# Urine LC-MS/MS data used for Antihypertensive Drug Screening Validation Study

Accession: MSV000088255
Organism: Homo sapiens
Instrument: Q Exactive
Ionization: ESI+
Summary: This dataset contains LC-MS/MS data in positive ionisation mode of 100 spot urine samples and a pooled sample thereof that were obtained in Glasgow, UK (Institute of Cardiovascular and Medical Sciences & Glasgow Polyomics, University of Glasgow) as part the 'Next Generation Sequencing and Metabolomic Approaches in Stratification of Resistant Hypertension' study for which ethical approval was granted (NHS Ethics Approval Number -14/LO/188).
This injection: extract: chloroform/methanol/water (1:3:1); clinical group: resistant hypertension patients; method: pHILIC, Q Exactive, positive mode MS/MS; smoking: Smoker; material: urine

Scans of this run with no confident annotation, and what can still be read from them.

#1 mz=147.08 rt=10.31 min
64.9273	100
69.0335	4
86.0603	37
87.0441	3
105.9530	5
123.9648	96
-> Reads as inorganic or metal-containing ion.

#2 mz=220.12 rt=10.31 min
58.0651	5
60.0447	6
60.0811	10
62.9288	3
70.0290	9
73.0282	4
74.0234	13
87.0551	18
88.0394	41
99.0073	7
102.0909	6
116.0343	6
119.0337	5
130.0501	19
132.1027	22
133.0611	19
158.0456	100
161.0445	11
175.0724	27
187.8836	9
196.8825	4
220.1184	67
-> Low-mass fragments fit 130.0501 C5H8NO3+, 116.0343 C4H6NO3+, 102.0909 C5H12NO+, 88.0394 C3H6NO2+, 87.0551 C3H7N2O+, 70.0290 C3H4NO+, 60.0811 C3H10N+, 60.0447 C2H6NO+. No confident formula. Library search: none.

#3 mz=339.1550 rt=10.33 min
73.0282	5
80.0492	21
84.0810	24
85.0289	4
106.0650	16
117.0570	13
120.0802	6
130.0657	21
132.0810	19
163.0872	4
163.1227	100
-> Low-mass fragments fit 163.1227 C10H15N2+, 132.0810 C9H10N+, 130.0657 C9H8N+, 106.0650 C7H8N+, 84.0810 C5H10N+, 80.0492 C5H6N+. Often a marker: 130.0657 (indole methylene), 84.0810 (lysine or pipecolate immonium); isomers are possible. No confident formula. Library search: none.

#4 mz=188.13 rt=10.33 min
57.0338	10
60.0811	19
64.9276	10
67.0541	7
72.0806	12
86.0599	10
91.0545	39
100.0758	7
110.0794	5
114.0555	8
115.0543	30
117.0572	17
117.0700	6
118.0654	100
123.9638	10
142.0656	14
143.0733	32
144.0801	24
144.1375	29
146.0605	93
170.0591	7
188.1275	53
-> Low-mass fragments fit 118.0654 C8H8N+, 117.0700 C9H9+, 115.0543 C9H7+, 114.0555 C5H8NO2+, 100.0758 C5H10NO+, 60.0811 C3H10N+, 57.0338 C3H5O+. No confident formula. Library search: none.

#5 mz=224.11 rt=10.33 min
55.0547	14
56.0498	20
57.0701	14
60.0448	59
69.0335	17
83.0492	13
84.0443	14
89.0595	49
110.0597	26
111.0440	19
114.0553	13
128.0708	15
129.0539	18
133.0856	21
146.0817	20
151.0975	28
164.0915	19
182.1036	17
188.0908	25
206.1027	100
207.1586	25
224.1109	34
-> Low-mass fragments fit 151.0975 C7H11N4+, 110.0597 C6H8NO+, 84.0443 C4H6NO+, 83.0492 C5H7O+, 69.0335 C4H5O+, 60.0448 C2H6NO+, 57.0701 C4H9+, 56.0498 C3H6N+, 55.0547 C4H7+. No confident formula. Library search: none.

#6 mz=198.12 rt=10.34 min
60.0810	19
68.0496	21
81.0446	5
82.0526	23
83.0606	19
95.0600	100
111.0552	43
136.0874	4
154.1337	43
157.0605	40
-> Low-mass fragments fit 60.0810 C3H10N+. No confident formula. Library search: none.

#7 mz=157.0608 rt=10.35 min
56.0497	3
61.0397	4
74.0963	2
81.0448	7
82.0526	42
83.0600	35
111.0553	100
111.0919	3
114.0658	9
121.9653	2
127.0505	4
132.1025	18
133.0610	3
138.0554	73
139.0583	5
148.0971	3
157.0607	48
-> Low-mass fragments fit 111.0553 C5H7N2O+, 83.0600 C4H7N2+, 81.0448 C4H5N2+. No confident formula. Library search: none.

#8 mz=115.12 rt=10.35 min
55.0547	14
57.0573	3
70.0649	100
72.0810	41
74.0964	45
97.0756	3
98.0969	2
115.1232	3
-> No confident formula. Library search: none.

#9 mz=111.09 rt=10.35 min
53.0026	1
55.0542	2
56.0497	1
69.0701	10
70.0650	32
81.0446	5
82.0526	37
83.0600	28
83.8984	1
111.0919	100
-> Low-mass fragments fit 83.0600 C4H7N2+, 81.0446 C4H5N2+, 70.0650 C4H8N+, 69.0701 C5H9+. Often a marker: 70.0650 (proline immonium); isomers are possible. No confident formula. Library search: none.

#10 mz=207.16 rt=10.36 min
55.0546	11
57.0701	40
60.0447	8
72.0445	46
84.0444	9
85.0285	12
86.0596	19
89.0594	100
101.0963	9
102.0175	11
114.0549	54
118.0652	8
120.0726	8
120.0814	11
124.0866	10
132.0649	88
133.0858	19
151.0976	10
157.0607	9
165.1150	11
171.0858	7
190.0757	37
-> Low-mass fragments fit 151.0976 C7H11N4+, 133.0858 C6H13O3+, 124.0866 C6H10N3+, 118.0652 C8H8N+, 101.0963 C6H13O+, 89.0594 C4H9O2+, 57.0701 C4H9+. Often a marker: 133.0858 (polyethylene glycol unit), 89.0594 (polyethylene glycol unit); isomers are possible. No confident formula. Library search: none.

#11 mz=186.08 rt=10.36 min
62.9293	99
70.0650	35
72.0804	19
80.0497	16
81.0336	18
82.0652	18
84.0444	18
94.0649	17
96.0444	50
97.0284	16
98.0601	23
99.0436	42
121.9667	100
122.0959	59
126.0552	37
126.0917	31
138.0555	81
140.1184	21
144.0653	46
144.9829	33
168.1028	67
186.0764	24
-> Low-mass fragments fit 94.0649 C6H8N+, 82.0652 C5H8N+, 80.0497 C5H6N+, 72.0804 C4H10N+, 70.0650 C4H8N+. Often a marker: 70.0650 (proline immonium); isomers are possible. No confident formula. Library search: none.

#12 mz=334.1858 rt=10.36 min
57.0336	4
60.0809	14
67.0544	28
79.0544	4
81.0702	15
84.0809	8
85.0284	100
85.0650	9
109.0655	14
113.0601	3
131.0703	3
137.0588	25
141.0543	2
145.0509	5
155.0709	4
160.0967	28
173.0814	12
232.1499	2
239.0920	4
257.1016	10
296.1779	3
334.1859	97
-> Low-mass fragments fit 160.0967 C7H14NO3+, 145.0509 C7H5N4+, 85.0650 C5H9O+, 85.0284 C4H5O2+, 84.0809 C5H10N+, 81.0702 C6H9+, 67.0544 C5H7+, 60.0809 C3H10N+. Often a marker: 85.0284 (the acylcarnitine marker); isomers are possible. No confident formula. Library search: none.

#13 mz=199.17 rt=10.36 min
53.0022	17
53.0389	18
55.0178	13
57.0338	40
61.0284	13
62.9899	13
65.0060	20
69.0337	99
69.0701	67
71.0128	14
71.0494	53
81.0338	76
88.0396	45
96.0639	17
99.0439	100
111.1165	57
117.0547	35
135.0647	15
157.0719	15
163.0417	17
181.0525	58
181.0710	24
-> Low-mass fragments fit 111.1165 C8H15+, 99.0439 C5H7O2+, 71.0494 C4H7O+, 71.0128 C3H3O2+, 69.0701 C5H9+, 69.0337 C4H5O+, 61.0284 C2H5O2+, 57.0338 C3H5O+, 55.0178 C3H3O+, 53.0389 C4H5+. No confident formula. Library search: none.

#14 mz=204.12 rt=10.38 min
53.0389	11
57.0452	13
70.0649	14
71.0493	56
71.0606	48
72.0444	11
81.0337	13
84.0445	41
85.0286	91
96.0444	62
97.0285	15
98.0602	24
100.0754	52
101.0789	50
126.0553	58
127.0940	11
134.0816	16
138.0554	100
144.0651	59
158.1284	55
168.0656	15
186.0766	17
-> Low-mass fragments fit 158.1284 C7H16N3O+, 144.0651 C6H10NO3+. No confident formula. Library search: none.

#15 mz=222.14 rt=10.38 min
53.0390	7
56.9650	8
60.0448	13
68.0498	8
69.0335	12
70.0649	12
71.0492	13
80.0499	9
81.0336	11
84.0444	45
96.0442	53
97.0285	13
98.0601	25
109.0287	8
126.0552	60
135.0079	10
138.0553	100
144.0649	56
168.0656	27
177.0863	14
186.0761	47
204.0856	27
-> No confident formula. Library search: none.

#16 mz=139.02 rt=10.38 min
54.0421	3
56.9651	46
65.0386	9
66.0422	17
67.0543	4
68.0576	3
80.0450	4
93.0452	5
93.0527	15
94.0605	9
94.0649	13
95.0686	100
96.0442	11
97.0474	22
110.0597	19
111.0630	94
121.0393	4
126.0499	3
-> Low-mass fragments fit 65.0386 C5H5+. No confident formula. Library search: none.

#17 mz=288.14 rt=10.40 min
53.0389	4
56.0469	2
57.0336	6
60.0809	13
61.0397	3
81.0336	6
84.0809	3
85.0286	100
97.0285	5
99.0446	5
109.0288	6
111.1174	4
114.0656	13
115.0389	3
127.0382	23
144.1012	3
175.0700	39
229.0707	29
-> Low-mass fragments fit 85.0286 C4H5O2+, 81.0336 C5H5O+, 60.0809 C3H10N+, 57.0336 C3H5O+. Often a marker: 85.0286 (the acylcarnitine marker); isomers are possible. No confident formula. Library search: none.

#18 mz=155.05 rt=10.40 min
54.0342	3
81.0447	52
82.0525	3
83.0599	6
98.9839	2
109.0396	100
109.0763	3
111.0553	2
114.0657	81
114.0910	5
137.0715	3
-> Low-mass fragments fit 83.0599 C4H7N2+, 81.0447 C4H5N2+. No confident formula. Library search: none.

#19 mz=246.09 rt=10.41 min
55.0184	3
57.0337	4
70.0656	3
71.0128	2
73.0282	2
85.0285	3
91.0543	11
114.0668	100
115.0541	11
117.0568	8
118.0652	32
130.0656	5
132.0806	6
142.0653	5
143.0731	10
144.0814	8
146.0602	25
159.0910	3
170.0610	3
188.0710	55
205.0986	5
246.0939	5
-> Low-mass fragments fit 132.0806 C9H10N+, 118.0652 C8H8N+, 115.0541 C9H7+, 91.0543 C7H7+. No confident formula. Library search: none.

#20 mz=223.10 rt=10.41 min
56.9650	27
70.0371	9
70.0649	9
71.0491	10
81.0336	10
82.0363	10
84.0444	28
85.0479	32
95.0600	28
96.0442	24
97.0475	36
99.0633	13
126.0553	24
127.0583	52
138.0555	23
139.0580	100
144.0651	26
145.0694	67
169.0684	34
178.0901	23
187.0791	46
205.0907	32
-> Low-mass fragments fit 95.0600 C5H7N2+, 71.0491 C4H7O+, 70.0649 C4H8N+. No confident formula. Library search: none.

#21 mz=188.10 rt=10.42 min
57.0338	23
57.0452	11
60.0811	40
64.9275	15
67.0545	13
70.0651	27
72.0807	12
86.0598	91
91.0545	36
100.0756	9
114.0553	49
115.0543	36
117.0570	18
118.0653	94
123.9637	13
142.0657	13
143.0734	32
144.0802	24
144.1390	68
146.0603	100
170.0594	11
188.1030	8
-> Low-mass fragments fit 60.0811 C3H10N+. No confident formula. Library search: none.

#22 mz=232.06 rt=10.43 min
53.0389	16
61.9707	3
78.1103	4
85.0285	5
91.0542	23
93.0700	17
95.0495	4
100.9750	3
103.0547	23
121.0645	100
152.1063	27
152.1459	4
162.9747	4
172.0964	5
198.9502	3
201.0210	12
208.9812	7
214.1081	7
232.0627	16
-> Low-mass fragments fit 121.0645 C8H9O+, 103.0547 C8H7+, 93.0700 C7H9+, 91.0542 C7H7+, 53.0389 C4H5+. Often a marker: 91.0542 (benzyl or tropylium); isomers are possible. No confident formula. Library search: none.
